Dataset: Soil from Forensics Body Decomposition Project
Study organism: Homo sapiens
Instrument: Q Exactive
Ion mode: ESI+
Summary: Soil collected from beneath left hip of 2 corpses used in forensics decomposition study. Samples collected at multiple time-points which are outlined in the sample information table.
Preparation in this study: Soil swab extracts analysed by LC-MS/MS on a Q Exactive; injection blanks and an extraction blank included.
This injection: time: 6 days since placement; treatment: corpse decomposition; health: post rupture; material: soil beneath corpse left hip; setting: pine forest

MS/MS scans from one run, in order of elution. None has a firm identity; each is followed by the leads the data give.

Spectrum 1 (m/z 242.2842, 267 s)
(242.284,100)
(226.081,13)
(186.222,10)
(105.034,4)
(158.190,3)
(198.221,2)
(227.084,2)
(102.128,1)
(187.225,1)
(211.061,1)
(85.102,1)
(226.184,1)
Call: Composition C16H36N+; not identified further.

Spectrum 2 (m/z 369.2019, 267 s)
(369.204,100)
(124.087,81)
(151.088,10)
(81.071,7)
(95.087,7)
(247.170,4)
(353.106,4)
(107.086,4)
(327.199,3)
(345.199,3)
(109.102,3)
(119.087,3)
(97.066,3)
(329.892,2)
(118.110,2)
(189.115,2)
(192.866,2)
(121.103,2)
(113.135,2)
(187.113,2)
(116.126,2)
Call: Ion C21H30NaO4+, likely [M+Na]+ of C21H30O4; structure open. This scan alone may not settle the call. (p = 0.80).
Assigned peaks: 369.204 = C21H30NaO4+ (precursor); 247.170 = C16H23O2+ loss of C5H7NaO2; 107.086 = C8H11+; 95.087 = C7H11+; 81.071 = C6H9+
Structure candidates for C21H30O4 [M+Na]+, most likely first: Corticosterone, CC12CCC(=O)C=C1CCC1C2C(O)CC2(C)C(C(=O)CO)CCC12, p=0.12; Algestone, CC(=O)C1(O)C(O)CC2C3CCC4=CC(=O)CCC4(C)C3CCC21C, p=0.06; 21-Deoxycortisol, CC(=O)C1(O)CCC2C3CCC4=CC(=O)CCC4(C)C3C(O)CC21C, p=0.04; COC1OC(=O)C=C1CCC1(C)C(C)CCC2(C)C(C)=C(C=O)CC21, p=0.03; Methyl 7,15-dihydroxydehydroabietate, COC(=O)C1(C)CCCC2(C)c3ccc(C(C)(C)O)cc3C(O)CC12, p=0.03; not listed, p=0.72

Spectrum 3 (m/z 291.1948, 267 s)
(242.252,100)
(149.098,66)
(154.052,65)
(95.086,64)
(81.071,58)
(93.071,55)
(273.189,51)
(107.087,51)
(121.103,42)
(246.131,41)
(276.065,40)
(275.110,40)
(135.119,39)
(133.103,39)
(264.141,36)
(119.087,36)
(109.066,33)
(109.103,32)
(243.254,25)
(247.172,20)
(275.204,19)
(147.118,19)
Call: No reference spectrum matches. Formula: undetermined. Small ions: 147.118 C11H15+, 95.086 C7H11+.

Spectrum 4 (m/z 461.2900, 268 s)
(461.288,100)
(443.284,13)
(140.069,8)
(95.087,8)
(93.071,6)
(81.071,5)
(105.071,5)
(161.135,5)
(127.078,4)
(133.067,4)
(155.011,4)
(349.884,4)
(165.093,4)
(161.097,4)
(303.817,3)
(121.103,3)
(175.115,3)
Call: Ion formula probably C27H41O6+. This spectrum alone may not be enough to confirm it.

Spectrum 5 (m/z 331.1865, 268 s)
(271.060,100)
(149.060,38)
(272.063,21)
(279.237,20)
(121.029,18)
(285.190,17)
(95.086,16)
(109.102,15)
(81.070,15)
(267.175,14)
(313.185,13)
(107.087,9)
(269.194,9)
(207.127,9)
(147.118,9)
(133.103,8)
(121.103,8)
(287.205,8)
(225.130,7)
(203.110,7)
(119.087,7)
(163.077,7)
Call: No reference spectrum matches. Formula: undetermined. Small ions: 109.102 C8H13+, 95.086 C7H11+, 81.070 C6H9+.

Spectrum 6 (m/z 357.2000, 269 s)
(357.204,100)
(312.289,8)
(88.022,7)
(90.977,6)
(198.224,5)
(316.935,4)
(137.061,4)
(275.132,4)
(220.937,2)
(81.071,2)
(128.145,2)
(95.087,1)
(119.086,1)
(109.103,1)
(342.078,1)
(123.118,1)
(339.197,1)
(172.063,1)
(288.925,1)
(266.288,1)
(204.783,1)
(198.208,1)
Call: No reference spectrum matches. Formula: undetermined. Small ions: 123.118 C9H15+, 119.086 C9H11+, 95.087 C7H11+.

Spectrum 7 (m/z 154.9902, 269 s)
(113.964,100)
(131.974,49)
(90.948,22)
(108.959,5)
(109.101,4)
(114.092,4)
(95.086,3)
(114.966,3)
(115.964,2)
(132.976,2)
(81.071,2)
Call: Reads as iron adduct ion (FeC4H7N2O+). (p = 0.92)

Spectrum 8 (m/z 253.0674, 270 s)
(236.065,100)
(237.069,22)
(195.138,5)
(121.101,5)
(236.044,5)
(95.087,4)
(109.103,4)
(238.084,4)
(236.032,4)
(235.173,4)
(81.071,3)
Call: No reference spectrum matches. Formula candidates: C16H13OS+ 0.47.

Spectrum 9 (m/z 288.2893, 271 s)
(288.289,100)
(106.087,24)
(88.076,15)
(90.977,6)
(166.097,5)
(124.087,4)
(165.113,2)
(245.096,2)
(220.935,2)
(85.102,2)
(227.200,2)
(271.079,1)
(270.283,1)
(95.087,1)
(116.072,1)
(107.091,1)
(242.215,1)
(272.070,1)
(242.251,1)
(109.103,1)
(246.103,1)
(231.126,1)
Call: Composition C17H38NO2+; not identified further. This scan alone may not settle the call. (p = 0.95).
Assigned peaks: 288.289 = C17H38NO2+ (precursor); 106.087 = C4H12NO2+ loss of C13H26; 88.076 = C4H10NO+; 85.102 = C6H13+
Structure candidates for C17H34O2 [M+NH4]+, most likely first: FA 17:0, CCCCCCCCCCCCCCCCC(=O)O, p=0.29; Methyl hexadecanoate, CCCCCCCCCCCCCCCC(=O)OC, p=0.27; not listed, p=0.44

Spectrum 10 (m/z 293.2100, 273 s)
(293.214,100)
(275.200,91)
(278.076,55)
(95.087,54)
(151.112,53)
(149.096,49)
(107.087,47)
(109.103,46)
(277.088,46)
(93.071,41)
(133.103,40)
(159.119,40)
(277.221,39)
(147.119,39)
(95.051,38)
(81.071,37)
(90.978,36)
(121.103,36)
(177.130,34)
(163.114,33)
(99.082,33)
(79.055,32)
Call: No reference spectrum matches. Formula: undetermined. Neutral losses: H2O to 275.200. Small ions: 79.055 C6H7+.

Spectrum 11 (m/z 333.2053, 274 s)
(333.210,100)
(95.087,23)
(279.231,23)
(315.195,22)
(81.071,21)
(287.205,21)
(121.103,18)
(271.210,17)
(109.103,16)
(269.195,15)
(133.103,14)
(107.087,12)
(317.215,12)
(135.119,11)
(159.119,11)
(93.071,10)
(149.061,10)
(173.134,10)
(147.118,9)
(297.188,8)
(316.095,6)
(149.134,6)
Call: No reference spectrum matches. Formula: undetermined. Neutral losses: H2O to 315.195. Small ions: 147.118 C11H15+, 81.071 C6H9+.

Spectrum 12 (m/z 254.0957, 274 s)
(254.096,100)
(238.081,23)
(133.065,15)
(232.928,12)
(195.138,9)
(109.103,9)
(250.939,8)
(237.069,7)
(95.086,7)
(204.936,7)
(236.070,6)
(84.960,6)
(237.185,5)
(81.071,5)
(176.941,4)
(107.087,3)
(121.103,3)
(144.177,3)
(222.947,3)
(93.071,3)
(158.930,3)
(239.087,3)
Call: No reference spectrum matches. Formula: undetermined. Neutral losses: NH3 to 237.069. Small ions: 95.086 C7H11+.

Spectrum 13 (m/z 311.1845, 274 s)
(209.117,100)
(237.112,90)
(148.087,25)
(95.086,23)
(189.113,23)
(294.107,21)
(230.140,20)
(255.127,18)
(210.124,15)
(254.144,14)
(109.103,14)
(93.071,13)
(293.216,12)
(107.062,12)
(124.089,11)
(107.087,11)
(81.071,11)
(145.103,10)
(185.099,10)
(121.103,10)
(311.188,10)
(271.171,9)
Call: Ion formula probably C17H27O5+. (p = 0.58).
Assigned peaks: 311.188 = C17H27O5+ (precursor); 237.112 = C13H17O4+ loss of C4H10O; 209.117 = C12H17O3+ loss of C5H10O2; 189.113 = C9H17O4+ loss of C8H10O; 95.086 = C7H11+; 81.071 = C6H9+

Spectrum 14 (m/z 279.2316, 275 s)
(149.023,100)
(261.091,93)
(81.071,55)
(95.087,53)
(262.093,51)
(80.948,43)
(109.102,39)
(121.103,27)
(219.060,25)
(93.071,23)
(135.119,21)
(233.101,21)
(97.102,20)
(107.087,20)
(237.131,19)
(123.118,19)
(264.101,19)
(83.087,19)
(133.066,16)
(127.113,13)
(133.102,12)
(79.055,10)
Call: Ion formula probably C18H31O2+. This scan alone may not settle the call.

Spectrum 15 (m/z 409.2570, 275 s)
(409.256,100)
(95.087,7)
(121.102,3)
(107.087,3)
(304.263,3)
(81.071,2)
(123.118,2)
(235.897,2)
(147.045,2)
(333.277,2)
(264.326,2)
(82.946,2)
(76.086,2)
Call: Ion formula probably C23H37O6+. This scan alone may not settle the call.

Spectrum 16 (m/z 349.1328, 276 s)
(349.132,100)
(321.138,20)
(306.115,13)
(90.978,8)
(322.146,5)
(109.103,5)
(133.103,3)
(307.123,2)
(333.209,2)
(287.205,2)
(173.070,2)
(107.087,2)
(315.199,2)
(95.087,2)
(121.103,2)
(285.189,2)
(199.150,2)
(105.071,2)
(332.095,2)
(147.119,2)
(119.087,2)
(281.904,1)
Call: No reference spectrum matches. Formula: undetermined. Neutral losses: CO to 321.138, C2H2O to 307.123. Small ions: 119.087 C9H11+, 105.071 C8H9+, 95.087 C7H11+.

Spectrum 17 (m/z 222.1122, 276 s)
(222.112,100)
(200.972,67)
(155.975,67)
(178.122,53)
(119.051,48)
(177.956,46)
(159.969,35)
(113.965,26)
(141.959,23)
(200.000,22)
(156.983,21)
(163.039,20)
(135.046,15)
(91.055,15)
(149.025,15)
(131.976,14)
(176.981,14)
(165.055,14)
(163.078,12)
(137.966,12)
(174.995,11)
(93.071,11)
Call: Composition C12H16NO3+; not identified further. Much of the strong signal is not assigned to this ion.

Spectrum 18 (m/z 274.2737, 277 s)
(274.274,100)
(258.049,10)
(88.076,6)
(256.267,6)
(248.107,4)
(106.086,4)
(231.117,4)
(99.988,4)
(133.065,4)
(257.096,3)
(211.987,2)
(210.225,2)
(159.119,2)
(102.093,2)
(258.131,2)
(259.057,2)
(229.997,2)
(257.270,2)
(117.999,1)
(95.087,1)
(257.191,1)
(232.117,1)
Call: Composition C16H36NO2+; not identified further.

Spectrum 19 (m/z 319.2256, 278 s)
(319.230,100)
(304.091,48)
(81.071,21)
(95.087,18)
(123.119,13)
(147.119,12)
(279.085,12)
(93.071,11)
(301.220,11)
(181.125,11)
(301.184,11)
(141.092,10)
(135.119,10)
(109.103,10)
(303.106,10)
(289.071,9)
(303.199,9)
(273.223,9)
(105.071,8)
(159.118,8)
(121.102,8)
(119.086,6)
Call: Composition C20H31O3+; not identified further. This scan alone may not settle the call.

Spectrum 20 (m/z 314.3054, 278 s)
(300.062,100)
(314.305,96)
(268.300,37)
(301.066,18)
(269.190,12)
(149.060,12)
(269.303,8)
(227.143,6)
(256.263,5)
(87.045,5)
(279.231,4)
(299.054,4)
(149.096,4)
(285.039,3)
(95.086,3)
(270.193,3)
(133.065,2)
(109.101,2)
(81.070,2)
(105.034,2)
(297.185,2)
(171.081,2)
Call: Ion formula probably C19H40NO2+.

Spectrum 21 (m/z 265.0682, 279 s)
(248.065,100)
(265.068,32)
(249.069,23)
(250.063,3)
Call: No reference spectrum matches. Formula candidates: C8H13N2O8+ 0.29.

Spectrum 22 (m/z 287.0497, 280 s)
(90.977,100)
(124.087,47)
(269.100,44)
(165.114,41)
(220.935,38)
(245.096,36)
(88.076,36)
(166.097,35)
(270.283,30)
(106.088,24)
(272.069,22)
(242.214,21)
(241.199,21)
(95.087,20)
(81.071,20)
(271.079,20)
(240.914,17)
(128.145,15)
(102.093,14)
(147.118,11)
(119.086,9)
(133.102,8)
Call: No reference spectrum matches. Formula: undetermined.
